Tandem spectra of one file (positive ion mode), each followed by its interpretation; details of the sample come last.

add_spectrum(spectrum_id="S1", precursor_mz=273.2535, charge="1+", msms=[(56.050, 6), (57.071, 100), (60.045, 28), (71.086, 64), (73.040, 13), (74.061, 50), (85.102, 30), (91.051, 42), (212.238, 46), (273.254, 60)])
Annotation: Tentative composition C15H33N2O2+. tR 189 s.
Fragment ions: 56.050: C3H6N+ | 57.071: C4H9+ | 60.045: C2H6NO+ | 71.086: C5H11+ | 73.040: C2H5N2O+ | 74.061: C3H8NO+ loss of C12H25NO | 85.102: C6H13+ loss of C9H20N2O2 | 91.051: C2H7N2O2+ loss of C13H26 | 212.238: C14H30N+ loss of CH3NO2 | 273.254: C15H33N2O2+ precursor

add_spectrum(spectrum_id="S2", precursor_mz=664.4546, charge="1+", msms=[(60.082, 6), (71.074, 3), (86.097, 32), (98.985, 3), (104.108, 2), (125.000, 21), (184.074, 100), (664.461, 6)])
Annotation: Probably PC 26:1;O, C34H66NO9P, as [M+H]+. tR 190 s.
Fragment ions: 60.082: C3H10N+ | 86.097: C5H12N+ | 125.000: C2H6O4P+ | 184.074: C5H15NO4P+ | 664.461: C34H67NO9P+ precursor

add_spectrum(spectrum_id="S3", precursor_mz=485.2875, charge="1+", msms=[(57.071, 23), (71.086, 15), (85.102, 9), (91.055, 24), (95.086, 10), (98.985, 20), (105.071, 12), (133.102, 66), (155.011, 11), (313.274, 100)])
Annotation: A weak lead: LPG 16:0, C22H45O9P, [M+H]+. tR 190 s.
Fragment ions: 57.071: C4H9+ | 71.086: C5H11+ | 85.102: C6H13+ | 91.055: C7H7+ | 95.086: C7H11+ | 98.985: H4O4P+ | 105.071: C8H9+ | 133.102: C10H13+ | 155.011: C3H8O5P+ | 313.274: C19H37O3+ loss of C3H9O6P

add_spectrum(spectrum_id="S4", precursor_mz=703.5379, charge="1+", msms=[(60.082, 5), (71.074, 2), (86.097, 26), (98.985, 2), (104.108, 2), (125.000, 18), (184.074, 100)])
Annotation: A weak lead: SM 33:2;O3, C38H75N2O7P, [M+H]+. tR 191 s.
Fragment ions: 60.082: C3H10N+ | 86.097: C5H12N+ | 125.000: C2H6O4P+ | 184.074: C5H15NO4P+

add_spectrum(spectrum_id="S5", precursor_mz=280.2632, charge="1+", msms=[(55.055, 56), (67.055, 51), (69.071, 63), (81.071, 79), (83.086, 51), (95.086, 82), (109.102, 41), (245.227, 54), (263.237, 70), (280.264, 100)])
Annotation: A weak lead: FA 18:2 amide, C18H33NO, [M+H]+. tR 191 s.
Fragment ions: 55.055: C4H7+ | 67.055: C5H7+ | 69.071: C5H9+ | 81.071: C6H9+ loss of C12H25NO | 83.086: C6H11+ loss of C12H23NO | 95.086: C7H11+ loss of C11H23NO | 109.102: C8H13+ loss of C10H21NO | 263.237: C18H31O+ loss of NH3 | 280.264: C18H34NO+ precursor

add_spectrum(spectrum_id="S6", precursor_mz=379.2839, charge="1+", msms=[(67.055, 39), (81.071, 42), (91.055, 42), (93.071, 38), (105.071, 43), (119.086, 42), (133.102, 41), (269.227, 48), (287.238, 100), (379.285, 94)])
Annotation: A weak lead: MG 20:4, C23H38O4, [M+H]+. tR 191 s.
Fragment ions: 67.055: C5H7+ | 81.071: C6H9+ | 91.055: C7H7+ | 93.071: C7H9+ | 105.071: C8H9+ | 119.086: C9H11+ | 133.102: C10H13+ | 287.238: C20H31O+ loss of C3H8O3 | 379.285: C23H39O4+ precursor

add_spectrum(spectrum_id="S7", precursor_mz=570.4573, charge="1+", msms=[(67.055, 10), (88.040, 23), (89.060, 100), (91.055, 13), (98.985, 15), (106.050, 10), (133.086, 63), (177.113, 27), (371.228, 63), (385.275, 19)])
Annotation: Tentative composition C29H64NO9+. tR 191 s.
Fragment ions: 67.055: C5H7+ | 89.060: C4H9O2+ | 91.055: C7H7+ | 133.086: C6H13O3+ | 177.113: C8H17O4+

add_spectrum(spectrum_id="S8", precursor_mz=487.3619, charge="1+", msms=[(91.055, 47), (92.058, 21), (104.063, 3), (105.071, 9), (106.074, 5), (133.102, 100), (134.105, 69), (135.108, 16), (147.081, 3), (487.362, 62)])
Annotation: Tentative composition C25H52NaO7+. This ion alone may not settle the call. tR 192 s.
Fragment ions: 91.055: C7H7+ | 105.071: C8H9+ | 133.102: C10H13+ | 487.362: C25H52NaO7+ precursor

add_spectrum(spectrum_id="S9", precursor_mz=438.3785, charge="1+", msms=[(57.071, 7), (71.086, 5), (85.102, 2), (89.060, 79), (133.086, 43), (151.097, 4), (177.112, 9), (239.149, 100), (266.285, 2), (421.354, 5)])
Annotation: Likely formula C23H48O6 ([M+NH4]+, ion C23H52NO6+). Likely class: Organooxygen compounds. tR 192 s.
Fragment ions: 57.071: C4H9+ | 71.086: C5H11+ | 151.097: C6H15O4+ | 239.149: C10H23O6+ loss of C13H29N | 421.354: C23H49O6+ loss of NH3
Structure candidates for C23H48O6 [M+NH4]+, most likely first: 2-[2-[2-[2-(2-tridecoxyethoxy)ethoxy]ethoxy]ethoxy]ethanol, CCCCCCCCCCCCCOCCOCCOCCOCCOCCO 20% | CCCCCCCCCCCC(C)OCCOCCOCCOCCOCCO (in silico) 11% | other 69%

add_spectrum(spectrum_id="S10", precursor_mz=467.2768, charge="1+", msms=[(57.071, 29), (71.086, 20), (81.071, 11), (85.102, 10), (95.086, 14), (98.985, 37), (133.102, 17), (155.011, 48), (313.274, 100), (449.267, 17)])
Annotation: Tentative composition C22H44O8P+. tR 194 s.
Fragment ions: 57.071: C4H9+ | 71.086: C5H11+ | 81.071: C6H9+ | 85.102: C6H13+ | 95.086: C7H11+ | 98.985: H4O4P+ | 133.102: C10H13+ | 155.011: C3H8O5P+ | 449.267: C22H42O7P+ loss of H2O

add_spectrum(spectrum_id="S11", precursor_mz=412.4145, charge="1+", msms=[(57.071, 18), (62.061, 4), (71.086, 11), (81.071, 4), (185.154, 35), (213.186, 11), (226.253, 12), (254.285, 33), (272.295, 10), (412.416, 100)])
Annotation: Tentative composition C26H54NO2+. tR 194 s.
Fragment ions: 57.071: C4H9+ | 62.061: C2H8NO+ | 71.086: C5H11+ | 81.071: C6H9+ | 185.154: C11H21O2+ | 213.186: C13H25O2+ loss of C13H29N | 226.253: C15H32N+ loss of C11H22O2 | 254.285: C17H36N+ loss of C9H18O2 | 412.416: C26H54NO2+ precursor

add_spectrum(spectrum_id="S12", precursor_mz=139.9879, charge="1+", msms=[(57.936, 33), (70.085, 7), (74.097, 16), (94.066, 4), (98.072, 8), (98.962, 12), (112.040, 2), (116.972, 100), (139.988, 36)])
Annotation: Reads as nickel adduct ion (NiC4H6N2+). tR 194 s.

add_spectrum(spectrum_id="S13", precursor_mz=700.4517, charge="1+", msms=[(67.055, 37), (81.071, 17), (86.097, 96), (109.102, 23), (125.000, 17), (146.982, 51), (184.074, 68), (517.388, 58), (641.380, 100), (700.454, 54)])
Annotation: Probably PC 27:1;O, C35H68NO9P, as [M+Na]+. tR 194 s.
Fragment ions: 67.055: C5H7+ | 81.071: C6H9+ | 86.097: C5H12N+ | 109.102: C8H13+ | 146.982: C2H5NaO4P+ | 517.388: C30H54NaO5+ loss of C5H14NO4P | 641.380: C32H59NaO9P+ loss of C3H9N | 700.454: C35H68NNaO9P+ precursor

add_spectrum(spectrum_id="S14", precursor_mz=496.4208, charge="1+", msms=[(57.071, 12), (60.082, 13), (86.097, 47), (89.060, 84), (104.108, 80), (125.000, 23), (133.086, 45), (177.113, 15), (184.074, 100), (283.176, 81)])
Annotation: Small ions: 104.108 C5H14NO+, 89.060 C4H9O2+, 86.097 C5H12N+, 60.082 C3H10N+, 57.071 C4H9+. tR 196 s.

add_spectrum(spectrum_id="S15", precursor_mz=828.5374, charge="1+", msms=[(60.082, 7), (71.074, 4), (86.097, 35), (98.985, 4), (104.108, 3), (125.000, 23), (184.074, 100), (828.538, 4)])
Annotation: Tentative composition C44H79NO11P+. tR 197 s.
Fragment ions: 60.082: C3H10N+ | 86.097: C5H12N+ | 125.000: C2H6O4P+ | 184.074: C5H15NO4P+ | 828.538: C44H79NO11P+ precursor

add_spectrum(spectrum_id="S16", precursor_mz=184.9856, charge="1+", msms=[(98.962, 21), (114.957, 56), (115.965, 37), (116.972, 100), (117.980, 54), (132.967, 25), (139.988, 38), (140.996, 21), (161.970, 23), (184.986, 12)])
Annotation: Likely inorganic or metal-containing ion. tR 198 s.

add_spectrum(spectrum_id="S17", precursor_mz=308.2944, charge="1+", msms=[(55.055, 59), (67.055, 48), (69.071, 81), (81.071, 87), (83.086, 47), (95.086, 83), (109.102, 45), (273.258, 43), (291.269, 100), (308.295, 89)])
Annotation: Ion formula C20H38NO+; adduct and structure open. tR 198 s.
Fragment ions: 55.055: C4H7+ | 67.055: C5H7+ | 69.071: C5H9+ | 81.071: C6H9+ | 83.086: C6H11+ | 95.086: C7H11+ | 109.102: C8H13+ loss of C12H25NO | 273.258: C20H33+ loss of H2O + NH3 | 308.295: C20H38NO+ precursor

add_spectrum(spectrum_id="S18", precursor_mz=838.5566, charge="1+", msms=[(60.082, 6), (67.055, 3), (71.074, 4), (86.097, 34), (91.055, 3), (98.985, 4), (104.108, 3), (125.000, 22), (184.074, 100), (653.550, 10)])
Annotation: Small ions: 86.097 C5H12N+, 60.082 C3H10N+. tR 199 s.

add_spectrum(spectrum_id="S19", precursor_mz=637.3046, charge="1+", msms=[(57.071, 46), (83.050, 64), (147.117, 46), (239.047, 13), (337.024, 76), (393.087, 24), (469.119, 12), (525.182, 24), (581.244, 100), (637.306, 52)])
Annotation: Tentative composition C33H51O8P2+. tR 200 s.
Fragment ions: 57.071: C4H9+ | 83.050: C5H7O+ | 147.117: C11H15+ | 337.024: C11H15O8P2+ | 469.119: C21H27O8P2+ loss of C12H24 | 525.182: C25H35O8P2+ loss of C8H16 | 581.244: C29H43O8P2+ loss of C4H8 | 637.306: C33H51O8P2+ precursor
Structure candidates for C33H50O8P2 [M+H]+, most likely first: CC(C)(C)c1ccc(OP2(=O)OCC3(CO2)COP(=O)(Oc2ccc(C(C)(C)C)cc2C(C)(C)C)OC3)c(C(C)(C)C)c1 49% | other 51%

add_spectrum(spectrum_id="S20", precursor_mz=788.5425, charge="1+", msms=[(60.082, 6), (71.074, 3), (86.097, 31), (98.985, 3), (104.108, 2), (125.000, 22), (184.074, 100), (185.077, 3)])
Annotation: Probably PS 36:2, C42H78NO10P, as [M+H]+. tR 201 s.
Fragment ions: 60.082: C3H10N+ | 86.097: C5H12N+ | 125.000: C2H6O4P+ | 184.074: C5H15NO4P+

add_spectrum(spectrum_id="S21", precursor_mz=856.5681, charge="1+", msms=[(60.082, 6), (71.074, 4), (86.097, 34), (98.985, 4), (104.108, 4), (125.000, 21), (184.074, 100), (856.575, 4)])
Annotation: Small ions: 86.097 C5H12N+, 60.082 C3H10N+. tR 203 s.

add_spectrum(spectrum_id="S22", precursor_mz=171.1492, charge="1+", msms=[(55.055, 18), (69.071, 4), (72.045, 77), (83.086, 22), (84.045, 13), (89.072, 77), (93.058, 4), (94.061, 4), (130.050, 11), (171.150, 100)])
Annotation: Tentatively 3-Cyclohexyl-1,1-dimethylurea, CN(C)C(=O)NC1CCCCC1 (C9H18N2O, [M+H]+). tR 204 s.
Fragment ions: 55.055: C4H7+ loss of C5H12N2O | 69.071: C5H9+ loss of C4H10N2O | 72.045: C3H6NO+ loss of C6H13N | 83.086: C6H11+ loss of C3H8N2O | 84.045: C4H6NO+ loss of C5H13N | 89.072: C3H9N2O+ loss of C6H10 | 171.150: C9H19N2O+ precursor
Structure candidates for C9H18N2O [M+H]+, most likely first: 3-Cyclohexyl-1,1-dimethylurea, CN(C)C(=O)NC1CCCCC1 54% | other 46%

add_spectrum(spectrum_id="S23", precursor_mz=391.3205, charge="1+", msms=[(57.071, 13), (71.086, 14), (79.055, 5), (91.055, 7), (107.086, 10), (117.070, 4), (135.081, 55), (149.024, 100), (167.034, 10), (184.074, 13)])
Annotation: Ion formula C25H43O3+; adduct and structure open. tR 204 s.

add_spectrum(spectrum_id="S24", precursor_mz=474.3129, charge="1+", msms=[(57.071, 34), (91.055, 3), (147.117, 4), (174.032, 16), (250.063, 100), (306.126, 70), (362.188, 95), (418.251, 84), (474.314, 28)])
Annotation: Tentative composition C28H45NO3P+. tR 207 s.
Fragment ions: 57.071: C4H9+ | 174.032: C6H9NO3P+ | 250.063: C12H13NO3P+ | 306.126: C16H21NO3P+ loss of C12H24 | 362.188: C20H29NO3P+ loss of C8H16 | 418.251: C24H37NO3P+ loss of C4H8 | 474.314: C28H45NO3P+ precursor
Structure candidates for C28H44NO3P [M+H]+, most likely first: CC(C)(C)c1ccc(OP(N)(=O)Oc2ccc(C(C)(C)C)cc2C(C)(C)C)c(C(C)(C)C)c1 (in silico) 18% | other 82%

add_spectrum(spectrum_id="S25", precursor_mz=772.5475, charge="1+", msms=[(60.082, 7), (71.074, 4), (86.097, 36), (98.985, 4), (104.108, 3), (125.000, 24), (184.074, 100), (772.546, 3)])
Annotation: Probably PC 34:3;O, C42H78NO9P, as [M+H]+. tR 207 s.
Fragment ions: 60.082: C3H10N+ | 86.097: C5H12N+ | 125.000: C2H6O4P+ | 184.074: C5H15NO4P+ | 772.546: C42H79NO9P+ precursor

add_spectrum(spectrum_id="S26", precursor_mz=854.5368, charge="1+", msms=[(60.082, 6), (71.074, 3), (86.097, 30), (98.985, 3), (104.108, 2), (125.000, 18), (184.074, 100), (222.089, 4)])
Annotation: Small ions: 86.097 C5H12N+, 60.082 C3H10N+. tR 207 s.

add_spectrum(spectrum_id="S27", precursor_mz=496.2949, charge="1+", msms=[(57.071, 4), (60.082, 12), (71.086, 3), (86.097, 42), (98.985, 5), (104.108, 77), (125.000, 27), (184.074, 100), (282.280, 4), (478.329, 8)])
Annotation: Tentative composition C28H44NNaO3P+. This ion alone may not settle the call. tR 209 s.

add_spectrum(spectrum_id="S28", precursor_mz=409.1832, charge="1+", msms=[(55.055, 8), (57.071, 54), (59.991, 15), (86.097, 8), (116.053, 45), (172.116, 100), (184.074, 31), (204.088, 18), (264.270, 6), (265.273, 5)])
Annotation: Small ions: 86.097 C5H12N+, 57.071 C4H9+, 55.055 C4H7+. tR 210 s.

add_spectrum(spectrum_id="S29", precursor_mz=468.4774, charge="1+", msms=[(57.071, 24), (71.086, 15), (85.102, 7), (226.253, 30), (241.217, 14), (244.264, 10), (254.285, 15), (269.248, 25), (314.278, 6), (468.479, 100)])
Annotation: Formula candidates: C30H62NO2+, score 0.87. Top candidate: [M+H]+ of C30H61NO2. Under C30H62NO2+: peaks explained: 269.248 C17H33O2+, 254.285 C17H36N+, 244.264 C15H34NO+, 241.217 C15H29O2+, 226.253 C15H32N+, 85.102 C6H13+, 71.086 C5H11+, 57.071 C4H9+. tR 210 s.

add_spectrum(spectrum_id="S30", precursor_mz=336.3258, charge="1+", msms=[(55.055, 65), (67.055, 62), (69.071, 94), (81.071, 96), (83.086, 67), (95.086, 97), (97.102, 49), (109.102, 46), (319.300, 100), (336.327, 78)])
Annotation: A weak lead: FA 22:2 amide, C22H41NO, [M+H]+. tR 211 s.
Fragment ions: 55.055: C4H7+ | 67.055: C5H7+ | 69.071: C5H9+ | 81.071: C6H9+ | 83.086: C6H11+ | 95.086: C7H11+ | 97.102: C7H13+ | 109.102: C8H13+ | 319.300: C22H39O+ loss of NH3 | 336.327: C22H42NO+ precursor

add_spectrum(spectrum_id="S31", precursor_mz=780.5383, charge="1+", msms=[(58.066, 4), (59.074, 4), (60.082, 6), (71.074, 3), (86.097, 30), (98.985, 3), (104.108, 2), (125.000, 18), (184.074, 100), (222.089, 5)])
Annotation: Small ions: 86.097 C5H12N+, 60.082 C3H10N+. tR 212 s.

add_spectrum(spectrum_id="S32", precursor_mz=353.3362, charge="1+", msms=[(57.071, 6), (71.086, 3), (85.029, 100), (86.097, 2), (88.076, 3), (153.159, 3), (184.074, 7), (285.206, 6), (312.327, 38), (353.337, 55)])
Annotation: Small ions: 85.029 C4H5O2+, 57.071 C4H9+. tR 213 s.

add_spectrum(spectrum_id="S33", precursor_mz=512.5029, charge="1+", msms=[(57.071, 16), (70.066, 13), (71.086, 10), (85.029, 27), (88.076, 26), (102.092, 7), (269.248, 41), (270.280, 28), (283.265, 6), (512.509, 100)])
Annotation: Tentative composition C32H66NO3+. tR 213 s.
Fragment ions: 57.071: C4H9+ | 70.066: C4H8N+ | 71.086: C5H11+ | 85.029: C4H5O2+ | 88.076: C4H10NO+ | 102.092: C5H12NO+ | 269.248: C17H33O2+ | 270.280: C17H36NO+ | 283.265: C18H35O2+ | 512.509: C32H66NO3+ precursor

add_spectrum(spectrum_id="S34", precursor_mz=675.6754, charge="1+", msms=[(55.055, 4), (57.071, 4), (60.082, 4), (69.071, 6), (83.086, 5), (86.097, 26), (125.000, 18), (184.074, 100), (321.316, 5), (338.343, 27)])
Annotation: Small ions: 86.097 C5H12N+, 69.071 C5H9+. tR 214 s.

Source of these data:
Species: Mus musculus
Instrument: Q Exactive Plus
Study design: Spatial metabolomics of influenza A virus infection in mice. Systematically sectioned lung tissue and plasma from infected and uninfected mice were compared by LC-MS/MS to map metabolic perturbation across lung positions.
Sample: latitude and longitude as deposited: 35.19 N, 97.44 W; material: lung tissue; extract: methanol-water then dichloromethane-methanol; health: healthy; treatment: uninfected control; method: C8 reverse phase, positive polarity, ddMS2, Q Exactive Plus
Title: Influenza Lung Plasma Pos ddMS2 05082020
